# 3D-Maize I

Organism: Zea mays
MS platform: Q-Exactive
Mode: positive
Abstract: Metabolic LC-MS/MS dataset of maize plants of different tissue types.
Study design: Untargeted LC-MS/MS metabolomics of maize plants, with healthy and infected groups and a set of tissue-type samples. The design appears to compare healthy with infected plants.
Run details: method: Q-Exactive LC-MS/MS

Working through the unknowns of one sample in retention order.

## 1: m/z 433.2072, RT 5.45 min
83.0497:7[C5H7O+] 109.0650:7[C7H9O+] 111.0444:16[C6H7O2+] 127.0757:5[C7H11O2+] 155.0703:100[C8H11O3+] 156.0739:12 173.0809:22[C8H13O4+] 217.1071:16[C10H17O5+] 389.1804:9[C18H29O9+ (loss of C2H4O)] 433.2062:33[C20H33O10+ precursor]
ID: Tentatively 1,4,7,14,17,20-hexaoxacyclohexacosane-8,13,21,26-tetrone, O=C1CCCCC(=O)OCCOCCOC(=O)CCCCC(=O)OCCOCCO1 (C20H32O10, [M+H]+). Likely class: Carboxylic acids and derivatives. Confidence 0.67.
Candidates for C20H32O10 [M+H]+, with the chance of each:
1,4,7,14,17,20-hexaoxacyclohexacosane-8,13,21,26-tetrone, O=C1CCCCC(=O)OCCOCCOC(=O)CCCCC(=O)OCCOCCO1, p=0.67
none of these, p=0.33

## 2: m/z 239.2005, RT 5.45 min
81.0712:22 83.0862:23[C6H11+ (loss of C9H16O2)] 85.0291:24[C4H5O2+ (loss of C11H22)] 87.0446:61[C4H7O2+ (loss of C11H20)] 95.0860:33[C7H11+ (loss of C8H16O2)] 105.0339:23 109.1016:23[C8H13+ (loss of C7H14O2)] 158.0813:22 172.0968:100 239.2006:42[C15H27O2+ precursor]
ID: Composition C15H27O2+; not identified further. Confidence 1.00.

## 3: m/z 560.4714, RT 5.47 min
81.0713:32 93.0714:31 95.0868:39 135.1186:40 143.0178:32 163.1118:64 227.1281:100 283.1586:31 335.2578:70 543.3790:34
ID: Formula: undetermined. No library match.

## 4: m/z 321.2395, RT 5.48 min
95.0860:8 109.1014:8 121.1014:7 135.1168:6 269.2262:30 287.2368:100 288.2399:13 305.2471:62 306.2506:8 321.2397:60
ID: Best ion formula, uncertain: C18H34NaO3+.

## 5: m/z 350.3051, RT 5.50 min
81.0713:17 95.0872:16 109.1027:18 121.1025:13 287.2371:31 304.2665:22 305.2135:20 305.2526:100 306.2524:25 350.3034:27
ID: Ion C22H40NO2+, likely [M+NH4]+ of C22H36O2; structure open.

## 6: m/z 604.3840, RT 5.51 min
87.0446:42[C4H7O2+] 121.0665:19 163.0754:12[C10H11O2+] 177.1273:100[C12H17O+ from *Cc1cc(C)c(O)c(C(C)(C)C)c1] 178.1310:18 207.1015:62[C12H15O3+] 208.1083:8 263.1639:66[C16H23O3+ from *CCOC(=O)CCc1cc(C)c(O)c(C(C)(C)C)c1] 264.1675:14 537.3950:8
ID: Likely Cc1cc(CCC(=O)OCCOCCOCCOC(=O)CCc2cc(C)c(O)c(C(C)(C)C)c2)cc(C(C)(C)C)c1O (C34H50O8, [M+NH4]+). Likely class: Benzene and substituted derivatives. Confidence 0.85.
Candidates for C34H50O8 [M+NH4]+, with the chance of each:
Cc1cc(CCC(=O)OCCOCCOCCOC(=O)CCc2cc(C)c(O)c(C(C)(C)C)c2)cc(C(C)(C)C)c1O, p=0.85
none of these, p=0.15

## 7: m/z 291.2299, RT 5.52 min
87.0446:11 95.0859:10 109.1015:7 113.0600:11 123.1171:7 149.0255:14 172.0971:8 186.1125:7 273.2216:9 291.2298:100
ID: Best ion formula, uncertain: C17H32NaO2+. This ion alone may not settle the call.

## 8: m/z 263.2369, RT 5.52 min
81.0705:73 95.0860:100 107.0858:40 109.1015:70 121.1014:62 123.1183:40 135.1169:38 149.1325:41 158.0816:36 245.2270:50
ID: Precursor loses H2O to 245.2270. Ranked ion formulas (unconfirmed): C18H31O+ (score 0.93, explains 49%). Under C18H31O+: main product ions: 245.2270 C18H29+, 149.1325 C11H17+, 135.1169 C10H15+, 121.1014 C9H13+, 109.1015 C8H13+, 107.0858 C8H11+, 95.0860 C7H11+, 81.0705 C6H9+. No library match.

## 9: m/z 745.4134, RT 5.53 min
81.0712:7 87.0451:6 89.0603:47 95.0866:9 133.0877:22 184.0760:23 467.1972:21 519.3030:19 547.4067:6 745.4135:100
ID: By mass alone: 95.0866 C7H11+, 89.0603 C4H9O2+, 87.0451 C4H7O2+. Often a marker: 89.0603 (polyethylene glycol unit); isomers are possible. Formula: undetermined. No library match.

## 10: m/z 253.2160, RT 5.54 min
81.0705:15[C6H9+ (loss of C10H20O2)] 83.0861:13[C6H11+ (loss of C10H18O2)] 85.0289:22[C4H5O2+ (loss of C12H24)] 87.0446:54[C4H7O2+ (loss of C12H22)] 95.0860:20[C7H11+ (loss of C9H18O2)] 97.1016:13[C7H13+ (loss of C9H16O2)] 109.1015:12[C8H13+ (loss of C8H16O2)] 172.0968:100 213.0367:40 253.2161:26[C16H29O2+ precursor]
ID: Composition C16H29O2+; not identified further. Confidence 0.97.

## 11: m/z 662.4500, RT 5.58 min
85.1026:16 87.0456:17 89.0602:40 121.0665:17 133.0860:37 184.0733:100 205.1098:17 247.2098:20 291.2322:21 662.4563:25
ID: By mass alone: 89.0602 C4H9O2+. Often a marker: 89.0602 (polyethylene glycol unit); isomers are possible. Formula: undetermined. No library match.

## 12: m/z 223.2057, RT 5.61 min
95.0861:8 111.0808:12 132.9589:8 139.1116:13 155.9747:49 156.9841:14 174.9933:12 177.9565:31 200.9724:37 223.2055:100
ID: Ion C15H27O+, likely [M+H]+ of C15H26O; structure open.

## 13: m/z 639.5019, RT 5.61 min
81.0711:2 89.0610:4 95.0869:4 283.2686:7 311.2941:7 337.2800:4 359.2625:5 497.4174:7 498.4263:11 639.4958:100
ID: Formula: undetermined. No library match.

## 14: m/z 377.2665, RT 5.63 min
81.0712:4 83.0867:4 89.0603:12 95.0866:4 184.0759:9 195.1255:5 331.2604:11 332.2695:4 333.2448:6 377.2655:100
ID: By mass alone: 95.0866 C7H11+, 89.0603 C4H9O2+. Often a marker: 89.0603 (polyethylene glycol unit); isomers are possible. Formula: undetermined. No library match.

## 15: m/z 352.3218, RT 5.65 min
81.0705:81[C6H9+] 83.0861:37[C6H11+] 95.0860:100[C7H11+] 97.1016:25[C7H13+] 109.1016:68[C8H13+] 121.1014:25[C9H13+] 123.1170:47[C9H15+] 135.1168:25[C10H15+] 335.2937:93 336.2979:31
ID: A weak lead: FA 22:3, C22H38O2, [M+NH4]+. Confidence 0.54.
